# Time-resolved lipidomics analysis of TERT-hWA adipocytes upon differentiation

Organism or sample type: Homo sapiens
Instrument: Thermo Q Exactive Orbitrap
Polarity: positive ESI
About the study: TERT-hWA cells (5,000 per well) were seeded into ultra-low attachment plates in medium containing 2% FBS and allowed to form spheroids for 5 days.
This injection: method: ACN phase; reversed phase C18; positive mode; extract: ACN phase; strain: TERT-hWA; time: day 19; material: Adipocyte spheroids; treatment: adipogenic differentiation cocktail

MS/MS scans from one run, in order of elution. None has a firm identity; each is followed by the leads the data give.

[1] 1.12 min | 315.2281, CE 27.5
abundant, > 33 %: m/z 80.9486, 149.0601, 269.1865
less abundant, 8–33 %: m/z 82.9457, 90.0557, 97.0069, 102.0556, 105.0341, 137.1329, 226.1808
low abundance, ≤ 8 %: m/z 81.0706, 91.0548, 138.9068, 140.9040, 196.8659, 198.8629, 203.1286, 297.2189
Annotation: Ion formula probably C16H31N2O4+. Confidence 0.51. The spectrum may be mixed.
Fragment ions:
  m/z 81.0706 C6H9+
  m/z 90.0557 C3H8NO2+
  m/z 102.0556 C4H8NO2+
  m/z 105.0341 C7H5O+
  m/z 137.1329 C10H17+
  m/z 149.0601 C9H9O2+
  m/z 226.1808 C13H24NO2+
  m/z 269.1865 C14H25N2O3+
  m/z 297.2189 C16H29N2O3+

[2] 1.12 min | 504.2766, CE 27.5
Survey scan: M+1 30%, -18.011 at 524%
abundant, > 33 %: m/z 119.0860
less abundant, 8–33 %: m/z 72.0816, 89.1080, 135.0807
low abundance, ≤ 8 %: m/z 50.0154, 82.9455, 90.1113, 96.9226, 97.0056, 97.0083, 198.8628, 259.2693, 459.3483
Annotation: By mass alone: 135.0807 C9H11O+, 119.0860 C9H11+, 89.1080 C4H13N2+.

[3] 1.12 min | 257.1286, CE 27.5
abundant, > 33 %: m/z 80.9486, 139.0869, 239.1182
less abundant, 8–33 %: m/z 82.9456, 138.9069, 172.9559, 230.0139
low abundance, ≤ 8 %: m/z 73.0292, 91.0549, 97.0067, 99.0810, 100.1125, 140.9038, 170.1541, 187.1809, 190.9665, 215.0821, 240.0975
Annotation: The ion is C15H17N2O2+. A better scan would help confirm this. Much of the strong signal is not assigned to this ion. The spectrum may be mixed.

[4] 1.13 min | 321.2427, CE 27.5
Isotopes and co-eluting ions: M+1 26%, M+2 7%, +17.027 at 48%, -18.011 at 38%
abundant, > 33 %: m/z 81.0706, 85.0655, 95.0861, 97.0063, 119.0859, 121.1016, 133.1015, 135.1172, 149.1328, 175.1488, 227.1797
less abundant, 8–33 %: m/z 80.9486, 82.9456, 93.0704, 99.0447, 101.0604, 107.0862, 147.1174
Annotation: Ion C20H33O3+, likely [M+H]+ of C20H32O3; structure open. Confidence 0.74.
Fragment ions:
  m/z 81.0706 C6H9+
  m/z 85.0655 C5H9O+
  m/z 93.0704 C7H9+
  m/z 95.0861 C7H11+
  m/z 99.0447 C5H7O2+
  m/z 101.0604 C5H9O2+
  m/z 107.0862 C8H11+
  m/z 119.0859 C9H11+
  m/z 121.1016 C9H13+
  m/z 133.1015 C10H13+
  m/z 135.1172 C10H15+
  m/z 147.1174 C11H15+
  m/z 149.1328 C11H17+
  m/z 175.1488 C13H19+
  m/z 227.1797 C17H23+

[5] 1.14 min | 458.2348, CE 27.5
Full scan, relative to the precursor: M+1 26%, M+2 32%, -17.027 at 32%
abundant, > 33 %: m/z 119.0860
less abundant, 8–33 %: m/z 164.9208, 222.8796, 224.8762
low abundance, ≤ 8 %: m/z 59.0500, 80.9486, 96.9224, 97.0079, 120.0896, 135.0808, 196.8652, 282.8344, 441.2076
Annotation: By mass alone: 135.0808 C9H11O+, 119.0860 C9H11+.

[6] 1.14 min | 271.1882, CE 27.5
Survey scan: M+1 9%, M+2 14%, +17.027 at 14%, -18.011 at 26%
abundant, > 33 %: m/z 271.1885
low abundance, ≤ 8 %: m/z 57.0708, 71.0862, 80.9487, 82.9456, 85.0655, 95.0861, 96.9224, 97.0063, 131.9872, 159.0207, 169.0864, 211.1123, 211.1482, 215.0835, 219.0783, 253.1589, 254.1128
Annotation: The ion is C13H28NaO4+. This ion alone may not settle the call.

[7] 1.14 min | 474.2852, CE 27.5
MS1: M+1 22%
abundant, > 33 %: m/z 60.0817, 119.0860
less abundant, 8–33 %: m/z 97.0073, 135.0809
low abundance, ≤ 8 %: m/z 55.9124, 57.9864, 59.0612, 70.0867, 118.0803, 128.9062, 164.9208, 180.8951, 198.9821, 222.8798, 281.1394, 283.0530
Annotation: By mass alone: 135.0809 C9H11O+, 119.0860 C9H11+.

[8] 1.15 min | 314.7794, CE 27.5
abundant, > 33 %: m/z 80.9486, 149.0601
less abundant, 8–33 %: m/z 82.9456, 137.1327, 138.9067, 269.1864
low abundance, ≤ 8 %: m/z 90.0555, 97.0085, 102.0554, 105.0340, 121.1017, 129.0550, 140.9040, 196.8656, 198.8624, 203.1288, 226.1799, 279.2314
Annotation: Likely inorganic or metal-containing ion. Confidence 0.80. The spectrum may be mixed.
